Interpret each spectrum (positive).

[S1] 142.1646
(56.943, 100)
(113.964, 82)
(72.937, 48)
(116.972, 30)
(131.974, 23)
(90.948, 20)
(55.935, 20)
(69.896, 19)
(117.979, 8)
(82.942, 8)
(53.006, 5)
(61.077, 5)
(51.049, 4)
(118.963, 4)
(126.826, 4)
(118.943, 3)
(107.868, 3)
Likely inorganic or metal-containing ion.

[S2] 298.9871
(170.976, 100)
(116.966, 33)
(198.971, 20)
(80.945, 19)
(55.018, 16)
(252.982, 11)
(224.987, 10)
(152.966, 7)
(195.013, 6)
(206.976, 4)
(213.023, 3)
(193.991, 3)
Likely inorganic or metal-containing ion.

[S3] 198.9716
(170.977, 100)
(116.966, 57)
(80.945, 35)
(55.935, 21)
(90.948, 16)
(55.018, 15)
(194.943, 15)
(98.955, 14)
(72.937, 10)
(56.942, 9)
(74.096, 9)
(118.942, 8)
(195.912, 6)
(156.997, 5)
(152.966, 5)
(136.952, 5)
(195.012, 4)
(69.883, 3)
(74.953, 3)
Likely inorganic or metal-containing ion.

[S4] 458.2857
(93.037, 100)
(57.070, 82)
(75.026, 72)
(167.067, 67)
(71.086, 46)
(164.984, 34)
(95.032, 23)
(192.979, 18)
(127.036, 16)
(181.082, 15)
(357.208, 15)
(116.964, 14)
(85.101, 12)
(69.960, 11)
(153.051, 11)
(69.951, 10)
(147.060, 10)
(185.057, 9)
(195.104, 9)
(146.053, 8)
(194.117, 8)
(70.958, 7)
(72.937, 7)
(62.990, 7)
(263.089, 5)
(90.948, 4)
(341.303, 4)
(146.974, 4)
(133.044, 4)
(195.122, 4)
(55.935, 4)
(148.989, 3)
Small ions: 85.101 C6H13+, 71.086 C5H11+, 57.070 C4H9+. No formula scored well. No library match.

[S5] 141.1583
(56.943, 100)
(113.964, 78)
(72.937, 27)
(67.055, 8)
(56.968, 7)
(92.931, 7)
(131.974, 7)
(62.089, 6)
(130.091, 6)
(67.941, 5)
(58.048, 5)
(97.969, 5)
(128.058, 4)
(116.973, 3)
Likely inorganic or metal-containing ion.

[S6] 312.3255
(312.326, 100) (C20H42NO+ (precursor))
(88.076, 21) (C4H10NO+)
(57.070, 19) (C4H9+)
(102.091, 10) (C5H12NO+)
(69.070, 6) (C5H9+)
(71.086, 5) (C5H11+)
(74.060, 5) (C3H8NO+)
(55.055, 4) (C4H7+)
(83.086, 3) (C6H11+)
(195.120, 2)
(85.101, 1) (C6H13+)
(97.101, 1) (C7H13+)
(195.105, 1)
(116.107, 1) (C6H14NO+)
(67.054, 1) (C5H7+)
(130.122, 1)
(81.070, 1) (C6H9+)
(80.937, 1)
(81.890, 1)
(194.117, 1)
(233.818, 1)
(85.925, 1)
(113.864, 1)
(79.054, 1)
(277.943, 1)
(196.138, 1)
(247.062, 1)
Tentatively Icosanamide, CCCCCCCCCCCCCCCCCCCC(N)=O or a related isomer (C20H41NO, [M+H]+).
Chance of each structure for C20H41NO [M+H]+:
Icosanamide, CCCCCCCCCCCCCCCCCCCC(N)=O, p=35%
something else, p=65%

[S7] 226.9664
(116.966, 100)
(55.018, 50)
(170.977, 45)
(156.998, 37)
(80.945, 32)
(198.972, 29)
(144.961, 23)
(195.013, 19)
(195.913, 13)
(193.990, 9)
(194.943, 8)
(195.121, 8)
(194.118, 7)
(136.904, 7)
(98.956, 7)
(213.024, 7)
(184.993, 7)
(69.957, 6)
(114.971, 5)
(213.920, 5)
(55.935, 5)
Likely inorganic or metal-containing ion.

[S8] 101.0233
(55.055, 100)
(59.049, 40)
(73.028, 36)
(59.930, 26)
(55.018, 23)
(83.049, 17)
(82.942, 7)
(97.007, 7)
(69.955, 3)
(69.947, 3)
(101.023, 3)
Ion formula C4H5O3+; adduct and structure open. Much of the strong signal is not assigned to this ion.

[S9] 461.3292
(119.016, 100) (C4H7O2S+)
(105.001, 68) (C3H5O2S+)
(57.070, 47) (C4H9+)
(73.029, 37) (C3H5O2+)
(71.086, 33) (C5H11+)
(77.006, 30) (C2H5OS+)
(87.044, 23) (C4H7O2+)
(85.101, 13) (C6H13+)
(55.018, 12) (C3H3O+)
(58.995, 9) (C2H3S+)
(194.118, 9)
(393.849, 8)
(195.105, 4) (C8H19O3S+)
(195.123, 3)
C25H49O5S+; most likely C25H48O5S as [M+H]+. No structure assigned.
Chance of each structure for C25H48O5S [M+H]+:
CCCCCCCCCCCCCCCCCCOC(=O)CCS(=O)CCC(=O)OC (in silico), p=19%
something else, p=81%

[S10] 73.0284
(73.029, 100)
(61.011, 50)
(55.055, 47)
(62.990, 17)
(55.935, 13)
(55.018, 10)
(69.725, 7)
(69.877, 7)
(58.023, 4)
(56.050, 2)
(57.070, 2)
Tentative composition C3H5O2+.

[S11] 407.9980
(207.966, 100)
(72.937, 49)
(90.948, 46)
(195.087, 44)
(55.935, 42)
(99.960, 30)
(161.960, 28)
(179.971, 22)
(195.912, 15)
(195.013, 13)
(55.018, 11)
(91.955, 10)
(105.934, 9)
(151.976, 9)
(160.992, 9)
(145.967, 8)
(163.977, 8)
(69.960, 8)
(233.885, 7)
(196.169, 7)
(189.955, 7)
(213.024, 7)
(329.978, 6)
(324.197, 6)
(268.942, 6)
Likely inorganic or metal-containing ion.

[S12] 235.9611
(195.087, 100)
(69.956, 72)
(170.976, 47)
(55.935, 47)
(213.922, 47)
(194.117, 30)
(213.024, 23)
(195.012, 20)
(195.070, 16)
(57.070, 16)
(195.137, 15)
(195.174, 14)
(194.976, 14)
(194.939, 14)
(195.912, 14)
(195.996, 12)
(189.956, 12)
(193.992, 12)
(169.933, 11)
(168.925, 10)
Neutral losses: CH2O2 to 189.956. No formula scored well. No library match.

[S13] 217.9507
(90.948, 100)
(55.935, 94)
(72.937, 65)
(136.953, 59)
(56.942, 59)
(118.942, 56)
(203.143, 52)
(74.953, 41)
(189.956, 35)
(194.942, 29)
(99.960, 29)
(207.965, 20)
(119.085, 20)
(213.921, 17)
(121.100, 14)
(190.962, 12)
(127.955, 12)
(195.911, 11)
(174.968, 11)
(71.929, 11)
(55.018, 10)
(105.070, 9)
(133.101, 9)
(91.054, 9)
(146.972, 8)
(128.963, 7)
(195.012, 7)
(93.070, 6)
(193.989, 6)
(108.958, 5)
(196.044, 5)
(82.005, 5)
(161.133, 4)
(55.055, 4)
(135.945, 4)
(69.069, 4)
Likely inorganic or metal-containing ion.

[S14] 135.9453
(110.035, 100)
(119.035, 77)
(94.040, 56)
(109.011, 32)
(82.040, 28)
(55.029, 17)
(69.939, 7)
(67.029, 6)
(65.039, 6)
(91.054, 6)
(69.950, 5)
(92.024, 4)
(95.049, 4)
No formula scored well. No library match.

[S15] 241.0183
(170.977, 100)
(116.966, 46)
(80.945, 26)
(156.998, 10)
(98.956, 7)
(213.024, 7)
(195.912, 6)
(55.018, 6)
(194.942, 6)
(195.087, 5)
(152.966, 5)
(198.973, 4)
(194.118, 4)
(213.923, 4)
Likely inorganic or metal-containing ion.

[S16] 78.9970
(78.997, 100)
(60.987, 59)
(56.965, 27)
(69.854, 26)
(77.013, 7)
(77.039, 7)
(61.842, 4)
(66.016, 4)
Likely inorganic or metal-containing ion.
